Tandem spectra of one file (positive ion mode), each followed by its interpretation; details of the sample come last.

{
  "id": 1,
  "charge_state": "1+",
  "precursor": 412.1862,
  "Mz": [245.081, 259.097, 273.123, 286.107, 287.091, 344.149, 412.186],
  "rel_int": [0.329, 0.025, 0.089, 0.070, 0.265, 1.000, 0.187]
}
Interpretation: [M+H]+ of C22H25N3O5; a weak lead is COc1ccc(C(CC(=O)NCCCn2ccnc2)c2oc(C)cc(=O)c2O)cc1 or something close to it. Class: Phenol ethers. (p = 0.51). Observed at 172 s.
Peak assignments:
412.186 C22H26N3O5+ (precursor)
344.149 C19H22NO5+
287.091 C16H15O5+
286.107 C16H16NO4+
273.123 C15H17N2O3+
245.081 C14H13O4+
Possible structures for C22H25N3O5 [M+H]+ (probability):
COc1ccc(C(CC(=O)NCCCn2ccnc2)c2oc(C)cc(=O)c2O)cc1 (0.42)
something else (0.58)

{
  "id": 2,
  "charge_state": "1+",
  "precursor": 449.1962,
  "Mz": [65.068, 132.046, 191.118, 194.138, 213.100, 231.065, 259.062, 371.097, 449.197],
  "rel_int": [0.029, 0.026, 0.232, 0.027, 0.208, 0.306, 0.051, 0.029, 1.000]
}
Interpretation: [M+Na]+ of C23H27FN4O3; probably CC(C)C(NC(=O)N1CC2CC(C1)c1cccc(=O)n1C2)C(=O)Nc1ccccc1F or a near isomer. This ion alone may not settle the call. (p = 0.85). Observed at 204 s.
Peak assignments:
449.197 C23H27FN4NaO3+ (precursor)
213.100 C11H14N2NaO+
191.118 C11H15N2O+
132.046 C5H7FNO2+

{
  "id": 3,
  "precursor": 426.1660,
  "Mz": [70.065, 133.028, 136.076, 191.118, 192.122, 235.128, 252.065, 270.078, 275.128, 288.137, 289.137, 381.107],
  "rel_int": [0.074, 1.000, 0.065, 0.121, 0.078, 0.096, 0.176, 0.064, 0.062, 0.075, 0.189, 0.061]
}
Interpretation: Low-mass fragments fit 136.076 C8H10NO+, 70.065 C4H8N+. Observed at 185 s.

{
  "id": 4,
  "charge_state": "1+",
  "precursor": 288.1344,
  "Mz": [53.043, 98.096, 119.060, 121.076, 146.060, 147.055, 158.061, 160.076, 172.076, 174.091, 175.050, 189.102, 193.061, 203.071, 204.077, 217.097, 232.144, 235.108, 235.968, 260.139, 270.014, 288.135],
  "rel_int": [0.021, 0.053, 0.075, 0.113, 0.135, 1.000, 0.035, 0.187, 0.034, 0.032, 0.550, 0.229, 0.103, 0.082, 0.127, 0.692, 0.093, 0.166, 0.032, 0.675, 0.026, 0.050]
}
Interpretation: Best ion formula, uncertain: C15H18N3O3+. This ion alone may not settle the call. (p = 0.59). Observed at 214 s.
Peak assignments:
288.135 C15H18N3O3+ (precursor)
260.139 C14H18N3O2+
235.108 C12H15N2O3+
232.144 C13H18N3O+
217.097 C12H13N2O2+
204.077 C10H10N3O2+
203.071 C12H11O3+
193.061 C9H9N2O3+
189.102 C11H13N2O+
175.050 C9H7N2O2+
160.076 C10H10NO+
147.055 C8H7N2O+
146.060 C9H8NO+
121.076 C7H9N2+
119.060 C7H7N2+
98.096 C6H12N+

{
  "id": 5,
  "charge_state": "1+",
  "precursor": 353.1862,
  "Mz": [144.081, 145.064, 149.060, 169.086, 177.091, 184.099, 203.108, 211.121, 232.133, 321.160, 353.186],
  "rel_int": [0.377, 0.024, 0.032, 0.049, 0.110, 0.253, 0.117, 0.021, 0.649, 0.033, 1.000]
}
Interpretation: [M+H]+ of C21H24N2O3; best candidate, uncertain: CC1c2cc3c(cc2CCN1CC(=O)Nc1ccccc1)OCCCO3. (p = 0.56). Observed at 172 s.
Peak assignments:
353.186 C21H25N2O3+ (precursor)
321.160 C20H21N2O2+
232.133 C14H18NO2+
184.099 C12H12N2+•
177.091 C11H13O2+
169.086 C9H13O3+
149.060 C9H9O2+
144.081 C10H10N+
Possible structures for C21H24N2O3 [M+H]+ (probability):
CC1c2cc3c(cc2CCN1CC(=O)Nc1ccccc1)OCCCO3 (0.56)
O=C(CN1CCCC1c1ccc2c(c1)OCCCO2)Nc1ccccc1 (0.19)
something else (0.25)

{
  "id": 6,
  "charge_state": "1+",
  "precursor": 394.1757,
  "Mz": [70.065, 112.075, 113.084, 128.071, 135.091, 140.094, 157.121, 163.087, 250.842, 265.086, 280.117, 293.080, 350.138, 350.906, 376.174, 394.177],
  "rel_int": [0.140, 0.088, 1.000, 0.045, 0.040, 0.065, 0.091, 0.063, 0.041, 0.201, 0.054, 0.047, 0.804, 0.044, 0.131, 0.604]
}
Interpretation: Formula candidates: C22H24N3O4+ (score 0.51, explains 78%). If right, neutral C22H23N3O4, [M+H]+. If C22H24N3O4+: peaks explained: 350.138 C21H20NO4+, 293.080 C18H13O4+, 265.086 C17H13O3+, 163.087 C9H11N2O+, 135.091 C8H11N2+, 128.071 C6H10NO2+, 112.075 C6H10NO+, 70.065 C4H8N+. Observed at 228 s.

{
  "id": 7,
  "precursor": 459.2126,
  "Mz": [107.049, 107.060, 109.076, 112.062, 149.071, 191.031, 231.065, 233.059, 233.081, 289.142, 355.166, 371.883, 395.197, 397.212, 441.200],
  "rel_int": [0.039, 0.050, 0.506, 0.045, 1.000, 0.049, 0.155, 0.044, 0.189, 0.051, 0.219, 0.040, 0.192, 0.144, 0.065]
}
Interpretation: Neutral losses: CH2O2 + H2O to 395.197. Low-mass fragments fit 109.076 C6H9N2+, 107.060 C6H7N2+. Observed at 192 s.

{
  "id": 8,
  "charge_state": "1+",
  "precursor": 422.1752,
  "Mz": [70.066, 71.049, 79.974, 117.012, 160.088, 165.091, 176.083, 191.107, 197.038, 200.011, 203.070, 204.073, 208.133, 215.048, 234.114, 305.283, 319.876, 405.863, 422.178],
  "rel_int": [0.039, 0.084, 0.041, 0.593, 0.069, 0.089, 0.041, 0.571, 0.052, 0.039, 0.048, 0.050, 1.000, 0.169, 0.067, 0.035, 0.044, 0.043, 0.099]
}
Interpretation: Low-mass fragments fit 165.091 C10H13O2+, 71.049 C4H7O+. Observed at 210 s.

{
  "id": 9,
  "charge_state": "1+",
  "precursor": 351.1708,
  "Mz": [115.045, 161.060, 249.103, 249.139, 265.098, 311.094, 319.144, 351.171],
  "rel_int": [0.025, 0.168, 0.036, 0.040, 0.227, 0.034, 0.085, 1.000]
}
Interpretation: Best ion formula, uncertain: C21H23N2O3+. (p = 0.87). Observed at 201 s.
Peak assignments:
351.171 C21H23N2O3+ (precursor)
319.144 C20H19N2O2+
265.098 C16H13N2O2+
249.139 C17H17N2+
249.103 C16H13N2O+
161.060 C10H9O2+

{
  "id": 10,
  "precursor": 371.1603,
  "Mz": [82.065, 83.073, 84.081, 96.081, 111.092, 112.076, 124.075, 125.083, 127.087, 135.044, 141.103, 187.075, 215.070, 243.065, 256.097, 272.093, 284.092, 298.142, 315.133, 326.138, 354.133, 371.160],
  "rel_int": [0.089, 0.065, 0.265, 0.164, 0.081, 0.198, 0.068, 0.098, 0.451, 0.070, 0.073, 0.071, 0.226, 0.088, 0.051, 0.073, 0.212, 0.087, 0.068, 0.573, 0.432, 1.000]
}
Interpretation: [M+H]+ of C20H22N2O5, probably NC(=O)C1CCN(C(=O)COc2ccc3c4c(c(=O)oc3c2)CCC4)CC1. Class: Coumarins and derivatives. (p = 0.85). Observed at 177 s.
Peak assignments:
371.160 C20H23N2O5+ (precursor)
354.133 C20H20NO5+
326.138 C19H20NO4+
315.133 C17H19N2O4+
284.092 C16H14NO4+
256.097 C15H14NO3+
243.065 C14H11O4+ from *C(=O)COc1ccc2c3c(c(=O)oc2c1)CCC3
215.070 C13H11O3+ from *COc1ccc2c3c(c(=O)oc2c1)CCC3
187.075 C12H11O2+ from *c1ccc2c3c(c(=O)oc2c1)CCC3
141.103 C7H13N2O+
135.044 C8H7O2+
127.087 C6H11N2O+ from *N1CCC(C(N)=O)CC1
124.075 C7H10NO+
112.076 C6H10NO+
111.092 C6H11N2+
96.081 C6H10N+
84.081 C5H10N+ tetrahydropyridinium (piperidine type)
82.065 C5H8N+
Possible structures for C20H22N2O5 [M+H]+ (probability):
NC(=O)C1CCN(C(=O)COc2ccc3c4c(c(=O)oc3c2)CCC4)CC1 (0.85)
something else (0.15)

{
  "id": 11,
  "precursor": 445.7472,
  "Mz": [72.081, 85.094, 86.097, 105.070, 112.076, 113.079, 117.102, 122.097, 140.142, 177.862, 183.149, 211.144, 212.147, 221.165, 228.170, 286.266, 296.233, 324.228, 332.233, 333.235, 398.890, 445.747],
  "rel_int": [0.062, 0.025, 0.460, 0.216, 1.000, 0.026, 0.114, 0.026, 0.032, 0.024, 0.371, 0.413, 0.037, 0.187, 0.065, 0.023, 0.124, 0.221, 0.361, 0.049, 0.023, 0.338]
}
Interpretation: Low-mass fragments fit 117.102 C5H13N2O+, 112.076 C6H10NO+, 105.070 C8H9+, 86.097 C5H12N+, 72.081 C4H10N+. Often a marker: 86.097 (leucine or isoleucine immonium); isomers are possible. Observed at 217 s.

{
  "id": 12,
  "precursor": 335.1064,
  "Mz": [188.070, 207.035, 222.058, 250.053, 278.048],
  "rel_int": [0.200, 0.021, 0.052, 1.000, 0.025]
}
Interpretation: [M+H]+ of C16H18N2O4S, probably COc1ccc2c(c1OC)C(=O)N1C(C(=O)NC3CC3)CSC21. Class: Isoindoles and derivatives. (p = 0.77). Observed at 199 s.
Peak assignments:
250.053 C12H12NO3S+ from *C1CSC2c3ccc(OC)c(OC)c3C(=O)N12
222.058 C11H12NO2S+
188.070 C11H10NO2+
Possible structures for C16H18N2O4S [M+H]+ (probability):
COc1ccc2c(c1OC)C(=O)N1C(C(=O)NC3CC3)CSC21 (0.77)
C=CCNC(=O)C1CSC2c3ccc(OC)c(OC)c3C(=O)N12 (0.21)
something else (0.02)

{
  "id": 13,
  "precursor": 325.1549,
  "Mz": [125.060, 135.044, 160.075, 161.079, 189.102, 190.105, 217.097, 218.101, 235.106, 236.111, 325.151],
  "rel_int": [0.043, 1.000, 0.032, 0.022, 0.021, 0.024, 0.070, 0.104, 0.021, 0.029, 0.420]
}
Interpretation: C19H21N2O3+; most likely C19H20N2O3 as [M+H]+. No structure assigned. (p = 0.89). Observed at 169 s.
Peak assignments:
325.151 C19H21N2O3+ (precursor)
217.097 C12H13N2O2+
135.044 C8H7O2+
125.060 C7H9O2+
Possible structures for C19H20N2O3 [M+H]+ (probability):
COc1cccc(C(=O)N2CC3CC(C2)c2cccc(=O)n2C3)c1 (0.13)
something else (0.87)

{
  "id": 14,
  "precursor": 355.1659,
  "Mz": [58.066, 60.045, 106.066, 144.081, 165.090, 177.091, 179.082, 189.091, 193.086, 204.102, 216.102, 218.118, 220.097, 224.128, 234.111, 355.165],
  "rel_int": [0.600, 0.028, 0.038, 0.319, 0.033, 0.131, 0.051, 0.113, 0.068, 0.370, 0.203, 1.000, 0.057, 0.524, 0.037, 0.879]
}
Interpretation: Formula candidates: C20H23N2O4+ (score 0.54, explains 91%). If right, neutral C20H22N2O4, [M+H]+. If C20H23N2O4+: assigned ions: 224.128 C12H18NO3+, 220.097 C12H14NO3+, 218.118 C13H16NO2+, 216.102 C13H14NO2+, 204.102 C12H14NO2+, 193.086 C11H13O3+, 189.091 C12H13O2+, 179.082 C9H11N2O2+, 177.091 C11H13O2+, 144.081 C10H10N+, 58.066 C3H8N+. Observed at 203 s.

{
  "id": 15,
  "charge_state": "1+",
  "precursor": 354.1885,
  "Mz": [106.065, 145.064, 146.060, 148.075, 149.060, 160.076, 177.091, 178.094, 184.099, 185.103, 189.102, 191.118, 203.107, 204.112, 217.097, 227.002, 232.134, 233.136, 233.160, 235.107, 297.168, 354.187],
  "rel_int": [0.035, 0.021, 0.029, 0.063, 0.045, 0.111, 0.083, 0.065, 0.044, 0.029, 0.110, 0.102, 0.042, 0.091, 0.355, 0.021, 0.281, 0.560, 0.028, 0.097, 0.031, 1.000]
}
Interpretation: Low-mass fragments fit 146.060 C9H8NO+, 106.065 C7H8N+. Observed at 179 s.

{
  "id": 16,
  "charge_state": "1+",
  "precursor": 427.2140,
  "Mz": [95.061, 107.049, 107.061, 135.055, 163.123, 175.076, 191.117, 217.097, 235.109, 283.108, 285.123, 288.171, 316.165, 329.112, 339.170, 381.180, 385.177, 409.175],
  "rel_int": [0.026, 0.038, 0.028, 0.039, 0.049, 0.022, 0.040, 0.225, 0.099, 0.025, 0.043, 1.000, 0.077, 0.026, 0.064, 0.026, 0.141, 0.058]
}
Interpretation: [M+H]+ of C23H27FN4O3; probably CC(C)C(NC(=O)N1CC2CC(C1)c1cccc(=O)n1C2)C(=O)Nc1ccccc1F or a near isomer. Class: Lupin alkaloids. (p = 0.89). Observed at 199 s.
Peak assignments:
339.170 C20H23N2O3+
316.165 C17H22N3O3+
285.123 C16H17N2O3+
235.109 C12H15N2O3+
191.117 C11H15N2O+
163.123 C10H15N2+
Possible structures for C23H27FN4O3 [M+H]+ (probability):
CC(C)C(NC(=O)N1CC2CC(C1)c1cccc(=O)n1C2)C(=O)Nc1ccccc1F (0.26)
CC(C)C(NC(=O)N1CC2CC(C1)c1cccc(=O)n1C2)C(=O)Nc1ccc(F)cc1 (0.06)
CC(C)C(NC(=O)N1CC2CC(C1)c1cccc(=O)n1C2)C(=O)Nc1cccc(F)c1 (0.04)
something else (0.64)

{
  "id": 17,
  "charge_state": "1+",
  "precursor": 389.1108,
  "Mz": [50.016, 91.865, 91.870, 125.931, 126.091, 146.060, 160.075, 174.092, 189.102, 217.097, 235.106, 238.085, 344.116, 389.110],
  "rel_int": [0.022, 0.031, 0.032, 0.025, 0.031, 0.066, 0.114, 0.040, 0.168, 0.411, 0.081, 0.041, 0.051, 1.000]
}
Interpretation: [M+Na]+ of C20H18N2O5; probably COc1cccc(NC(=O)C2CCC(=O)N2C2OC(=O)c3ccccc32)c1 or a near isomer. Class: Carboxylic acids and derivatives. This ion alone may not settle the call. (p = 0.74). Observed at 216 s.
Peak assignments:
389.110 C20H18N2NaO5+ (precursor)
238.085 C15H12NO2+
217.097 C12H13N2O2+
189.102 C11H13N2O+
174.092 C11H12NO+
160.075 C10H10NO+
146.060 C9H8NO+
126.091 C7H12NO+

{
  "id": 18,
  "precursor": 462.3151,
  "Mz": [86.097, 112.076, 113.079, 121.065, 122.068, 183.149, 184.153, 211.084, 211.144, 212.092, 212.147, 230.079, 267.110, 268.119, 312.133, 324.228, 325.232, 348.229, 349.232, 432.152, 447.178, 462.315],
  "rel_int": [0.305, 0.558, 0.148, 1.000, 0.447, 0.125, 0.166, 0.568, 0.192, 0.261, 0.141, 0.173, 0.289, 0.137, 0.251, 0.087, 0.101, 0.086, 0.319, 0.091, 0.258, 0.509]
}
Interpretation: [M+H]+ of C25H40N4O4; a weak lead is COc1ccc(CNC(=O)C(NC(=O)C2CCN(C(=O)C(N)CC(C)C)CC2)C(C)C)cc1 or something close to it. The selected precursor is its M+1 isotope peak. (p = 0.56). Observed at 177 s.

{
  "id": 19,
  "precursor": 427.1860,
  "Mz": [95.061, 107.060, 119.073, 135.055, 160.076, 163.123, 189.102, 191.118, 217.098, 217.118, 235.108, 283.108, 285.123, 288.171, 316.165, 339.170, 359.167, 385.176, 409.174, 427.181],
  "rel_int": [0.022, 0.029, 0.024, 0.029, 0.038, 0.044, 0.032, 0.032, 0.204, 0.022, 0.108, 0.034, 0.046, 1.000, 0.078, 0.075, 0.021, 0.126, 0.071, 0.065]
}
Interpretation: Best ion formula, uncertain: C23H27N2O6+. Observed at 200 s.

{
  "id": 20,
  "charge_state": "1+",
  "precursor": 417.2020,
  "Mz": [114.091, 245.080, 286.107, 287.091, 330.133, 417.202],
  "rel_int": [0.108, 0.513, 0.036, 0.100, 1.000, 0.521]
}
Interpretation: [M+H]+ of C22H28N2O6, probably COc1ccc(C(CC(=O)NCCN2CCOCC2)c2oc(C)cc(=O)c2O)cc1. (p = 0.73). Observed at 171 s.
Peak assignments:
417.202 C22H29N2O6+ (precursor)
330.133 C18H20NO5+ from *CCNC(=O)CC(c1ccc(OC)cc1)c1oc(C)cc(=O)c1O
287.091 C16H15O5+ from *C(=O)CC(c1ccc(OC)cc1)c1oc(C)cc(=O)c1O
245.080 C14H13O4+ from *C(c1ccc(OC)cc1)c1oc(C)cc(=O)c1O
114.091 C6H12NO+ from *CCN1CCOCC1
Possible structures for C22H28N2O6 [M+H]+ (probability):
COc1ccc(C(CC(=O)NCCN2CCOCC2)c2oc(C)cc(=O)c2O)cc1 (0.73)
something else (0.27)

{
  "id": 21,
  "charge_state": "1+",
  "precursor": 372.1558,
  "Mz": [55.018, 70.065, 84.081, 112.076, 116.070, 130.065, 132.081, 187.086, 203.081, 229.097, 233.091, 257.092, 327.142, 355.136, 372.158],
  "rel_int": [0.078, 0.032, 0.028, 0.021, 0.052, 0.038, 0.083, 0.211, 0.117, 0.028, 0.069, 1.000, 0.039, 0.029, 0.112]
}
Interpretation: [M+H]+ of C19H21N3O5, probably O=C(O)C1CCCN1C(=O)CCN1C(=O)C2Cc3ccccc3CN2C1=O. Class: Carboxylic acids and derivatives. (p = 0.85). Observed at 175 s.
Peak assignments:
372.158 C19H22N3O5+ (precursor)
257.092 C14H13N2O3+ from *C(=O)CCN1C(=O)C2Cc3ccccc3CN2C1=O
233.091 C12H13N2O3+
203.081 C11H11N2O2+ from *N1C(=O)C2Cc3ccccc3CN2C1=O
187.086 C11H11N2O+
132.081 C9H10N+
116.070 C5H10NO2+ from *N1CCCC1C(=O)O
55.018 C3H3O+
Possible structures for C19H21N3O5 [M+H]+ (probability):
O=C(O)C1CCCN1C(=O)CCN1C(=O)C2Cc3ccccc3CN2C1=O (0.85)
something else (0.15)

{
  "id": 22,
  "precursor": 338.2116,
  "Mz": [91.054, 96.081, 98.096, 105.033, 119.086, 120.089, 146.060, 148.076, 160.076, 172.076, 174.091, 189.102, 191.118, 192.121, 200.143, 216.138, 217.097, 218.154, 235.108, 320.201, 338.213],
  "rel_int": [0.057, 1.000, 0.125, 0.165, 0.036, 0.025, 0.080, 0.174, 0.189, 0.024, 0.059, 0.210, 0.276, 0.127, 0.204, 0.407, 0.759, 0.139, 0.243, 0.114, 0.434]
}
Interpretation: [M+H]+ of C22H27NO2; best candidate, uncertain: lobeline, CN1C(CC(=O)c2ccccc2)CCCC1CC(O)c1ccccc1. Class: Organooxygen compounds. (p = 0.58). Observed at 232 s.
Peak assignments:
338.213 C22H28NO2+ (precursor)
320.201 C22H26NO+
218.154 C14H20NO+
216.138 C14H18NO+
200.143 C14H18N+
174.091 C11H12NO+
160.076 C10H10NO+
148.076 C9H10NO+
146.060 C9H8NO+
105.033 C7H5O+
98.096 C6H12N+
96.081 C6H10N+
91.054 C7H7+
Possible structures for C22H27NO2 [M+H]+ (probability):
lobeline, CN1C(CC(=O)c2ccccc2)CCCC1CC(O)c1ccccc1 (0.58)
CN1C(CC(=O)c2ccccc2)CCCC1C(CO)c1ccccc1 (0.03)
something else (0.39)

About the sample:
MS platform: Q Exactive
Preparation in this study: Natural product library mixture, with and without UV exposure, analysed by LC-MS on a Q Exactive.
Material: natural products mixture
Treatment: UV light exposure
Study: NIH Natural products mixture exposed to UV light
